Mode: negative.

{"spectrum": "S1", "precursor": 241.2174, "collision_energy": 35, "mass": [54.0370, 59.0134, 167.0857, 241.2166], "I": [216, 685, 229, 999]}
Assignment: Likely formula C15H30O2 ([M-H]-, ion C15H29O2-). Eluted at 19.5 min.
Annotated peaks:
- m/z 59.0134 C2H3O2-
- m/z 241.2166 C15H29O2- (precursor)
Candidates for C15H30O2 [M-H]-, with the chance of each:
- Tridecyl acetate, CCCCCCCCCCCCCOC(C)=O: 0.09
- 11-methyldodecyl acetate, CC(=O)OCCCCCCCCCCC(C)C: 0.05
- tridecan-4-yl acetate, CCCCCCCCCC(CCC)OC(C)=O: 0.03
- none of these: 0.83

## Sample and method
Species: Vibrio cholerae
Mass spectrometer: Thermo Fusion Orbitrap
Run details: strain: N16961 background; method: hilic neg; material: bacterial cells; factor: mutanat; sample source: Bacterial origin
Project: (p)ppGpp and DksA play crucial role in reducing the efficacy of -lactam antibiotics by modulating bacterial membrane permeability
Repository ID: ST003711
